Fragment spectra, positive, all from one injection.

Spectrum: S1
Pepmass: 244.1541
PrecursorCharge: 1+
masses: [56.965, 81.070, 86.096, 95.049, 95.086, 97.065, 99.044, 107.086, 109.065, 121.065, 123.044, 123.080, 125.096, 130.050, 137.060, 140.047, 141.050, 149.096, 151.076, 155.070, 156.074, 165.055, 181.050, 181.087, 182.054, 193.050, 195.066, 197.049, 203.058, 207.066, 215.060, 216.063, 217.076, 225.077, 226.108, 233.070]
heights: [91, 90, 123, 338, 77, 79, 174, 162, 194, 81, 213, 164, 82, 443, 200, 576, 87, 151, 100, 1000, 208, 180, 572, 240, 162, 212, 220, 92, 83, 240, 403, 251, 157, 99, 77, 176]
ann: [null, "C6H9+", null, "C6H7O+", "C7H11+", "C6H9O+", "C5H7O2+", "C8H11+", "C7H9O+", "C8H9O+", "C7H7O2+", "C8H11O+", "C8H13O+", null, null, "C7H8O3+•", null, "C10H13O+ loss of C2H9NO3", "C9H11O2+ loss of C3H11NO2", "C8H11O3+ loss of C4H11NO", null, null, null, "C10H13O3+ loss of C2H9NO", null, null, null, null, null, null, null, null, null, null, null, null]
Ion formula probably C12H22NO4+. Confidence 0.81. Eluted at 1.1 min.

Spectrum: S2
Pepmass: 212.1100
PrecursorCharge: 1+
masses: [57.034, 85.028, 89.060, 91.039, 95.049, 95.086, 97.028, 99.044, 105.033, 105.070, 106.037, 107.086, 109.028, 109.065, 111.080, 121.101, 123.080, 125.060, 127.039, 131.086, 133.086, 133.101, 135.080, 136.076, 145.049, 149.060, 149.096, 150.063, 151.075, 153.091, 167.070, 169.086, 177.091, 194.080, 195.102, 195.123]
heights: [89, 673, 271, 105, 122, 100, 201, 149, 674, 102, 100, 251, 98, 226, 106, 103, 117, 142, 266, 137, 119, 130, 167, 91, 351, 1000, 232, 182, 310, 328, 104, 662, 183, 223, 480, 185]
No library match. Formula: undetermined. By mass alone: 136.076 C8H10NO+, 135.080 C9H11O+, 133.101 C10H13+, 123.080 C8H11O+, 121.101 C9H13+, 111.080 C7H11O+, 109.065 C7H9O+, 107.086 C8H11+, 105.070 C8H9+, 95.086 C7H11+, 95.049 C6H7O+, 57.034 C3H5O+. Eluted at 1.2 min.

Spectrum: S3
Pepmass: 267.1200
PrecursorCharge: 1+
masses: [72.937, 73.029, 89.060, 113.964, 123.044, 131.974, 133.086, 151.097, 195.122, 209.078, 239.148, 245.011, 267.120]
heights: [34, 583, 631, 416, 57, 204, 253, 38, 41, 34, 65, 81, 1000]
ann: [null, "C3H5O2+", "C4H9O2+", null, "C7H7O2+", null, "C6H13O3+", "C6H15O4+", "C8H19O5+ loss of C4HNa", "C9H14NaO4+ loss of C3H6O", null, null, "C12H20NaO5+ precursor"]
Ion formula probably C12H20NaO5+. This ion alone may not settle the call. Confidence 0.74. Eluted at 1.2 min.

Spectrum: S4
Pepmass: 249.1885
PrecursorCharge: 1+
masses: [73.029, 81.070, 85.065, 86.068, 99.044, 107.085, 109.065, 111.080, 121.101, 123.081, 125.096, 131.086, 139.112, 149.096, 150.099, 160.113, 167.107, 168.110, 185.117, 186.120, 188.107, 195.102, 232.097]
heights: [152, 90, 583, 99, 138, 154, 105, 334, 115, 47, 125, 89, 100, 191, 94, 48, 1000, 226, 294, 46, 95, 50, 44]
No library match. Formula: undetermined. Eluted at 1.3 min.

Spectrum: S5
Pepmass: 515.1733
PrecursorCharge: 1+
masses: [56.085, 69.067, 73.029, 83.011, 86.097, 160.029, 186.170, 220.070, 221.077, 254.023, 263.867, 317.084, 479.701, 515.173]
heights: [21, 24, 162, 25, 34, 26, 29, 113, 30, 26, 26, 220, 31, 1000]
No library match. Formula: undetermined. By mass alone: 86.097 C5H12N+, 73.029 C3H5O2+. Often a marker: 86.097 (leucine or isoleucine immonium); isomers are possible. Eluted at 1.3 min.

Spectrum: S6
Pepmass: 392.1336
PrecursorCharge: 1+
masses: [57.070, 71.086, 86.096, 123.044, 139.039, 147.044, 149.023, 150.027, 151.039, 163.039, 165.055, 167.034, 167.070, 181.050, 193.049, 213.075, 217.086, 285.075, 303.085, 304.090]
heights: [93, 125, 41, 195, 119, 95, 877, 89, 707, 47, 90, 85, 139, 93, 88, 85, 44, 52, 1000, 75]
ann: ["C4H9+", "C5H11+", null, "C7H7O2+", "C7H7O3+", "C9H7O2+", "C8H5O3+", null, "C8H7O3+", "C9H7O3+", "C9H9O3+", "C8H7O4+", "C9H11O3+", "C9H9O4+", "C10H9O4+", "C10H13O5+", "C13H13O3+", "C16H13O5+", "C16H15O6+ loss of C3H7NO2", null]
Likely formula C19H18O8 ([M+NH4]+, ion C19H22NO8+). Confidence 0.88. Eluted at 1.4 min.

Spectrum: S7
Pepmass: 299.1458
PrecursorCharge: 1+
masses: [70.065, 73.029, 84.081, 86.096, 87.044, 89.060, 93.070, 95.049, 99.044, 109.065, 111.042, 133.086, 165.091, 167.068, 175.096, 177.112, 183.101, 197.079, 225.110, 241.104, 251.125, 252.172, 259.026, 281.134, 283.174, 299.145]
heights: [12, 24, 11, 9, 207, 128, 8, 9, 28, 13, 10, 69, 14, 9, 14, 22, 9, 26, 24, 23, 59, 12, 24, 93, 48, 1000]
ann: [null, "C3H5O2+", null, null, "C4H7O2+", "C4H9O2+", "C7H9+", "C6H7O+", "C5H7O2+", "C7H9O+", "C4H8NaO2+", "C6H13O3+", "C10H13O2+", "C7H12NaO3+", "C8H15O4+", "C8H17O4+", "C10H15O3+", "C8H14NaO4+", "C10H18NaO4+ loss of C3H6O2", "C10H18NaO5+ loss of C3H6O", "C12H20NaO4+ loss of CH4O2", null, null, null, null, "C13H24NaO6+ precursor"]
Likely formula C13H24O6 ([M+Na]+, ion C13H24NaO6+). A better scan would help confirm this. Confidence 0.81. Eluted at 1.4 min.

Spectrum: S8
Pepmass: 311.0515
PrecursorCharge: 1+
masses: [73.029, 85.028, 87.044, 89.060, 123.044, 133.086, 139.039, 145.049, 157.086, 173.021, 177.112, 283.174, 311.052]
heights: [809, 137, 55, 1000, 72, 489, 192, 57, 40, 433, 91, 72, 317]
ann: ["C3H5O2+", "C4H5O2+", "C4H7O2+", null, "C7H7O2+", null, "C7H7O3+", null, null, "C8H6NaO3+", null, null, "C15H12NaO6+ precursor"]
Composition C15H12NaO6+; not identified further. This ion alone may not settle the call. Confidence 0.96. Eluted at 1.4 min.

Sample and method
Source given for the study: environmental samples
MS platform: Q Exactive
Preparation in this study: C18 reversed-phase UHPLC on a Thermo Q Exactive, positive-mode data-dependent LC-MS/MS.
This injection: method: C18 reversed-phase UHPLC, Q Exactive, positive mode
Title: EMP 500 Metabolomics
